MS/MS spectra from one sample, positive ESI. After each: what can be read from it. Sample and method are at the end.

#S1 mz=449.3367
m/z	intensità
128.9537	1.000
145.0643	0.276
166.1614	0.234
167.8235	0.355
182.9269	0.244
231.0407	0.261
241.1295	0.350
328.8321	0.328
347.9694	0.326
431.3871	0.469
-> Tentative composition C26H45N2O4+. A better scan would help confirm this. Retention 639 s.

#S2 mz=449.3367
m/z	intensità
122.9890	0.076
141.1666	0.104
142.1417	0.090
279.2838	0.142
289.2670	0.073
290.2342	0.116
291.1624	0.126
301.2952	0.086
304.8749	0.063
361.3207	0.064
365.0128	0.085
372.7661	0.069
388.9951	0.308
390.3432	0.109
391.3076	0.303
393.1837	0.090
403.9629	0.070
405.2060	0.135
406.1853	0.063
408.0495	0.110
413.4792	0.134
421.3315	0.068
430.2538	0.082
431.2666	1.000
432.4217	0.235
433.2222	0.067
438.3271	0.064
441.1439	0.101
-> Tentative composition C26H45N2O4+. A better scan would help confirm this. Some main peaks are unassigned, so the spectrum may be mixed. Retention 641 s.

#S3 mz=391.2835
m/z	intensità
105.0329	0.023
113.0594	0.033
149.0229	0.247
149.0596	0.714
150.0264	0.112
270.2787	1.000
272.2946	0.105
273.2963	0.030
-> The ion is C24H39O4+. A better scan would help confirm this. Some main peaks are unassigned, so the spectrum may be mixed. Retention 646 s.

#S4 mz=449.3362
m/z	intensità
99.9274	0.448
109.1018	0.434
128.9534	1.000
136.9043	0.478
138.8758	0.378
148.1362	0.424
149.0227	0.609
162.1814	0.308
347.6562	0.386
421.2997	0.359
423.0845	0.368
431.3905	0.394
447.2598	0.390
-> Tentative composition C26H45N2O4+. A better scan would help confirm this. Retention 647 s.

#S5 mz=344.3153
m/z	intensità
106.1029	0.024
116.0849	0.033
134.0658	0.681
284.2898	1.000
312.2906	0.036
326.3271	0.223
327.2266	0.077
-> Tentative composition C20H42NO3+. Retention 654 s.

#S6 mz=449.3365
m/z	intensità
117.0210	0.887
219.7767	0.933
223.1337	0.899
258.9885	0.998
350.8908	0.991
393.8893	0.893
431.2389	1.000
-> Tentative composition C26H45N2O4+. A better scan would help confirm this. Retention 657 s.

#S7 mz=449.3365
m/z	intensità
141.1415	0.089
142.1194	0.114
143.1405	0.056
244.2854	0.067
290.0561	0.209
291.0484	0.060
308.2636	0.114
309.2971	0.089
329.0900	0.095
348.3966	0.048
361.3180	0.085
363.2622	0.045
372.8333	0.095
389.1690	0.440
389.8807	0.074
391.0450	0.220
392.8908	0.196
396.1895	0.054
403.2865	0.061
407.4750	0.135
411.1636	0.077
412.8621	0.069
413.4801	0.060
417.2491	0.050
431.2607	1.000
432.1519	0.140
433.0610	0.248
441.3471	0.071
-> Tentative composition C26H45N2O4+. A better scan would help confirm this. Some main peaks are unassigned, so the spectrum may be mixed. Retention 658 s.

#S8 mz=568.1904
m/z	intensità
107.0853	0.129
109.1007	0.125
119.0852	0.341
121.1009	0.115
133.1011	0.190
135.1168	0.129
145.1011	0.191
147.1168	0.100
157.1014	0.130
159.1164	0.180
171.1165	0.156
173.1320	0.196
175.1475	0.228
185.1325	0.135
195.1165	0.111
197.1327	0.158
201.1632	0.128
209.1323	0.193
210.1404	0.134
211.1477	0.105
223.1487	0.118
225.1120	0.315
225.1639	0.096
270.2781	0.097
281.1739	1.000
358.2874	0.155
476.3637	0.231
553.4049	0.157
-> Reads as siloxane background ion. A better scan would help confirm this. Retention 660 s.

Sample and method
Organism: Homo sapiens
Study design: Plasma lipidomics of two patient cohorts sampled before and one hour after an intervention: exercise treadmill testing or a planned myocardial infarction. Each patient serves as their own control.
Material: plasma
Method: LC-MS positive mode, Orbitrap Velos, CSH column
Extract: modified Folch chloroform/methanol
Project: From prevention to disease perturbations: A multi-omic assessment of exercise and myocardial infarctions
